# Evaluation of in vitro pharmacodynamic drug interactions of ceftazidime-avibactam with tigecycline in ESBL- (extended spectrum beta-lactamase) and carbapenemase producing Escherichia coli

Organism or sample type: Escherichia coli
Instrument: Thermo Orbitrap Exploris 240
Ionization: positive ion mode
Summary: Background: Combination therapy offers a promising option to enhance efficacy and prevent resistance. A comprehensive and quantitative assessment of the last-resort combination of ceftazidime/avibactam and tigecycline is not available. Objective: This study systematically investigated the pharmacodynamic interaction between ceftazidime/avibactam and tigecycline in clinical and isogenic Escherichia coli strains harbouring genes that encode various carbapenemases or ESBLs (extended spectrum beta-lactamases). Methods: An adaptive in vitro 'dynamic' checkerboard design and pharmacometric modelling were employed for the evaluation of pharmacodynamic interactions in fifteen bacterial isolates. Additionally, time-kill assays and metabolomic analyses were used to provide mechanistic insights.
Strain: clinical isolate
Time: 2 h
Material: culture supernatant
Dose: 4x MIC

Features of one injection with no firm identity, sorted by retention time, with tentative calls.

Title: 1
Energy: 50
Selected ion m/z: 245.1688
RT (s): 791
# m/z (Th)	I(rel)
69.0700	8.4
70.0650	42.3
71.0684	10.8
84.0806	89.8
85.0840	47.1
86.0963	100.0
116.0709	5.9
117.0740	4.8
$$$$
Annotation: C11H22N3O3+; most likely C11H21N3O3 as [M+H]+. No structure assigned. What was isolated is the M+1 isotope of that ion. The spectrum may be mixed.

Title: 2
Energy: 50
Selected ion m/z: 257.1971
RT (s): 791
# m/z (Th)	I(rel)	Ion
56.0494	6.5	C3H6N+
74.0600	16.9	C3H8NO+ (loss of C9H17N3O)
83.0602	5.9	C4H7N2+ (loss of C8H18N2O2)
84.0807	10.9	C5H10N+ (loss of C7H15N3O2)
95.0603	7.3	C5H7N2+ (loss of C7H18N2O2)
110.0712	100.0	C5H8N3+ (loss of C7H17NO2)
122.0713	6.4	C6H8N3+ (loss of C6H17NO2)
139.0866	5.8	C7H11N2O+ (loss of C5H14N2O)
156.0767	58.9	C6H10N3O2+ (loss of C6H15N)
167.0931	5.8
195.0878	5.0
223.1443	7.8
239.1137	4.8
$$$$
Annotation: Ion formula probably C12H25N4O2+. The spectrum may be mixed.

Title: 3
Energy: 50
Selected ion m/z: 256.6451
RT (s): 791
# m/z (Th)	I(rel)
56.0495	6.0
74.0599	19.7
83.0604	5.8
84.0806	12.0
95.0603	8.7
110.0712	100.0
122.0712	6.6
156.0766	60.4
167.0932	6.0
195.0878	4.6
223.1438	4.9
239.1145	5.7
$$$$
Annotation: By mass alone: 56.0495 C3H6N+. No confident formula. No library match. The spectrum may be mixed.

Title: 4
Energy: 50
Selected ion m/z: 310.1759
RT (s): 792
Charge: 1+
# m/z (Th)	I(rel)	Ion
84.0807	100.0	C5H10N+
129.1022	5.2	C6H13N2O+ (loss of C9H11NO3)
$$$$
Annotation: [M+H]+ of C15H23N3O4; a weak lead is H-Lys-Tyr-OH, NCCCCC(N)C(=O)NC(Cc1ccc(O)cc1)C(=O)O or something close to it.
Structure candidates for C15H23N3O4 [M+H]+, most likely first: 0.47 H-Lys-Tyr-OH, NCCCCC(N)C(=O)NC(Cc1ccc(O)cc1)C(=O)O; 0.07 tyrosyllysine, NCCCCC(NC(=O)C(N)Cc1ccc(O)cc1)C(=O)O; 0.46 something else

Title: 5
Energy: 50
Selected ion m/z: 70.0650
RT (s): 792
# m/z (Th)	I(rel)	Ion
43.0542	0.8	C3H7+ (loss of HCN)
68.0493	0.6
70.0651	100.0	C4H8N+ (precursor)
$$$$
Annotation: Composition C4H8N+; not identified further. Possibly formed in the source.

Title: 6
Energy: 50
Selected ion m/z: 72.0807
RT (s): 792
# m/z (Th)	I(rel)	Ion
55.0542	85.2	C4H7+ (loss of NH3)
57.0573	12.6
72.0807	100.0	C4H10N+ (precursor)
$$$$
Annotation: Composition C4H10N+; not identified further. Possibly formed in the source.

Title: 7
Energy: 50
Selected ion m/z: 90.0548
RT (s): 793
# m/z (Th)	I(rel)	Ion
44.0494	100.0	C2H6N+ (loss of CH2O2)
90.0551	5.0	C3H8NO2+ (precursor)
$$$$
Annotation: [M+H]+ of C3H7NO2; best candidate, uncertain: Alanine, CC(N)C(=O)O.
Structure candidates for C3H7NO2 [M+H]+, most likely first: 0.51 Alanine, CC(N)C(=O)O; 0.13 Sarcosine, CNCC(=O)O; 0.36 something else

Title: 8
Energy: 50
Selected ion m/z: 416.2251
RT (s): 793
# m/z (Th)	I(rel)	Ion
53.9761	8.7
53.9798	6.1
57.9825	7.3
58.0649	14.6	C3H8N+
70.0650	100.0	C4H8N+
84.0444	30.2	C4H6NO+
84.0808	60.8	C5H10N+
110.0965	35.1	C7H12N+
112.9176	6.4
116.8726	6.3
127.0868	8.9	C6H11N2O+
129.1021	9.5	C6H13N2O+
130.0865	8.6	C6H12NO2+
170.9986	7.0
255.1452	21.3	C11H19N4O3+ (loss of C5H11N3O3)
284.1608	20.7
416.2259	21.1	C16H30N7O6+ (precursor)
$$$$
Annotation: C16H30N7O6+; most likely C16H29N7O6 as [M+H]+. No structure assigned. This scan alone may not settle the call. The spectrum may be mixed.

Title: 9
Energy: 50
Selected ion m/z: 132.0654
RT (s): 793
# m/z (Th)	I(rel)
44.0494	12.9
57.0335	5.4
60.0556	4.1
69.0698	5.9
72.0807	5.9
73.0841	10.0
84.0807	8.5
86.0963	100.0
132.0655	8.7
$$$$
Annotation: Composition C5H10NO3+; not identified further. Much of the strong signal is not assigned to this ion. The spectrum may be mixed.

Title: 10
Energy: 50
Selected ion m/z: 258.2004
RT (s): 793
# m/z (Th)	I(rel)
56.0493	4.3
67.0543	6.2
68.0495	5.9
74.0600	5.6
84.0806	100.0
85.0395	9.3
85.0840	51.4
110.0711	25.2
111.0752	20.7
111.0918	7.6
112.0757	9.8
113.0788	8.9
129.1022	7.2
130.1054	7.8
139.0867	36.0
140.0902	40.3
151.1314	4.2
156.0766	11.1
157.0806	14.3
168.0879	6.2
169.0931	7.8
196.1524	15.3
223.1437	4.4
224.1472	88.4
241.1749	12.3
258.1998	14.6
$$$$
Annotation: Ion formula probably C12H25N4O2+. What was isolated is the M+1 isotope of that ion. The spectrum may be mixed.

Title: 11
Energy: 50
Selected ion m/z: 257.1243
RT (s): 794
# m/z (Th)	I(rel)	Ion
67.0541	5.9	C5H7+ (loss of C5H10N4O4)
68.0493	5.5	C4H6N+ (loss of C6H11N3O4)
84.0807	100.0	C5H10N+ (loss of C5H7N3O4)
85.0395	5.8	C3H5N2O+ (loss of C7H12N2O3)
110.0712	19.4	C5H8N3+ (loss of C5H9NO4)
111.0915	8.7	C6H11N2+ (loss of C4H6N2O4)
112.0756	13.3	C6H10NO+ (loss of C4H7N3O3)
129.1022	12.9	C6H13N2O+ (loss of C4H4N2O3)
139.0864	54.4	C7H11N2O+ (loss of C3H6N2O3)
150.1274	4.1
156.0767	10.0	C6H10N3O2+ (loss of C4H7NO2)
167.0807	4.1	C8H11N2O2+ (loss of C2H6N2O2)
168.0891	8.0
195.1492	12.1
223.1440	67.5
240.1707	11.4
$$$$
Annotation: C10H17N4O4+; most likely C10H16N4O4 as [M+H]+. No structure assigned. Class: Carboxylic acids and derivatives. This scan alone may not settle the call. The spectrum may be mixed.
Structure candidates for C10H16N4O4 [M+H]+, most likely first: 0.21 Thr-His, CC(O)C(N)C(=O)NC(Cc1cnc[nH]1)C(=O)O; 0.79 something else

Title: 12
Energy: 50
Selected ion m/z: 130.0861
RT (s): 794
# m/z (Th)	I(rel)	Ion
84.0807	100.0	C5H10N+ (loss of CH2O2)
130.0862	27.1	C6H12NO2+ (precursor)
$$$$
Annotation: C6H12NO2+; most likely C6H11NO2 as [M+H]+. No structure assigned.
Structure candidates for C6H11NO2 [M+H]+, most likely first: 0.34 Pipecolic acid, O=C(O)C1CCCCN1; 0.66 something else

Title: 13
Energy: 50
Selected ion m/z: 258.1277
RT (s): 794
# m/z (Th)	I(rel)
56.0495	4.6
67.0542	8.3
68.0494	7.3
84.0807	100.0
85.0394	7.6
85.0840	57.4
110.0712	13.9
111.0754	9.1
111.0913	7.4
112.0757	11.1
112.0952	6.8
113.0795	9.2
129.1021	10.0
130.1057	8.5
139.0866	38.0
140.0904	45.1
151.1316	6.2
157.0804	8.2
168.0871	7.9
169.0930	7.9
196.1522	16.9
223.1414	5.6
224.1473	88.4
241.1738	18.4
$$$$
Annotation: Composition C10H17N4O4+; not identified further. What was isolated is the M+1 isotope of that ion. The spectrum may be mixed.

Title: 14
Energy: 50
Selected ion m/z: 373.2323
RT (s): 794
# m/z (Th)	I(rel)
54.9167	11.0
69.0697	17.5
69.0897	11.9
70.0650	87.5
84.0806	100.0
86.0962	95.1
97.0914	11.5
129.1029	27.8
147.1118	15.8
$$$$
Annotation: By mass alone: 86.0962 C5H12N+, 84.0806 C5H10N+, 70.0650 C4H8N+, 69.0697 C5H9+. Commonly read as 86.0962 (leucine or isoleucine immonium), 84.0806 (lysine or pipecolate immonium), 70.0650 (proline immonium), though other structures fit. Tentative formulas, best first: C18H33N2O6+ (score 0.09, explains 63%). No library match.

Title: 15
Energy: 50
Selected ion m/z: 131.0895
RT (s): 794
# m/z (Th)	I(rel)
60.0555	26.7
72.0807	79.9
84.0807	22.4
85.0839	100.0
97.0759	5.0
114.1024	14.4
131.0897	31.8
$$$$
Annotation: Composition C6H12NO2+; not identified further. What was isolated is the M+1 isotope of that ion. The spectrum may be mixed.

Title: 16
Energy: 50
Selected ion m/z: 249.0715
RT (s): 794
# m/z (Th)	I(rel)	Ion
56.0496	27.9	C3H6N+ (loss of C5H7NO7)
68.0260	15.3
70.0287	68.8	C3H4NO+ (loss of C5H9NO6)
72.0806	28.1	C4H10N+ (loss of C4H3NO7)
74.0235	100.0	C2H4NO2+ (loss of C6H9NO5)
84.0806	24.4	C5H10N+ (loss of C3H3NO7)
88.0393	78.3	C3H6NO2+ (loss of C5H7NO5)
116.0337	17.8	C4H6NO3+ (loss of C4H7NO4)
134.0446	24.1	C4H8NO4+ (loss of C4H5NO3)
215.1413	15.9
$$$$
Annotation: [M+H]+ of C8H12N2O7; a weak lead is Aspartyl-Aspartate, NC(CC(=O)O)C(=O)NC(CC(=O)O)C(=O)O or something close to it.
Structure candidates for C8H12N2O7 [M+H]+, most likely first: 0.56 Aspartyl-Aspartate, NC(CC(=O)O)C(=O)NC(CC(=O)O)C(=O)O; 0.04 2-((S)-3-Amino-3-carboxypropanamido)succinic acid, NC(CC(=O)NC(CC(=O)O)C(=O)O)C(=O)O; 0.03 NC(CC(=O)OC(=O)C(N)CC(=O)O)C(=O)O; 0.37 something else

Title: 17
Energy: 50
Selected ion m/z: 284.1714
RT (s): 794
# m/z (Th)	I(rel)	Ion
84.0806	65.3	C5H10N+
86.0964	100.0	C5H12N+ (loss of C7H10N4O3)
95.0603	7.2	C5H7N2+ (loss of C7H15N3O3)
110.0713	80.9	C5H8N3+ (loss of C7H14N2O3)
130.0495	5.3	C5H8NO3+ (loss of C7H14N4)
143.0153	5.5
156.0767	57.4	C6H10N3O2+ (loss of C6H12N2O)
$$$$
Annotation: [M+H]+ of C12H21N5O3; a weak lead is lysylhistidine, NCCCCC(N)C(=O)NC(Cc1cnc[nH]1)C(=O)O or something close to it.
Structure candidates for C12H21N5O3 [M+H]+, most likely first: 0.68 lysylhistidine, NCCCCC(N)C(=O)NC(Cc1cnc[nH]1)C(=O)O; 0.32 something else

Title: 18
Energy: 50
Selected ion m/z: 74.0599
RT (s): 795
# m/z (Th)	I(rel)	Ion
42.4597	4.3
56.0494	81.0	C3H6N+ (loss of H2O)
56.9824	3.6
57.0333	48.5	C3H5O+ (loss of NH3)
74.0599	100.0	C3H8NO+ (precursor)
$$$$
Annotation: C3H8NO+; most likely C3H7NO as [M+H]+. No structure assigned.
Structure candidates for C3H7NO [M+H]+, most likely first: 0.28 2-aminoprop-2-en-1-ol, C=C(N)CO; 0.14 Propanamide, CCC(N)=O; 0.09 N-Methylacetamide, CNC(C)=O; 0.49 something else

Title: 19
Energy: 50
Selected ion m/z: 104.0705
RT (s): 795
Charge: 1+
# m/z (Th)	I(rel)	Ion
42.0338	12.0	C2H4N+ (loss of C2H6O2)
54.4050	8.3
60.0443	100.0	C2H6NO+ (loss of C2H4O)
65.0386	37.4
68.1548	9.1
71.5209	9.8
$$$$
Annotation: C4H10NO2+; most likely C4H9NO2 as [M+H]+. No structure assigned.
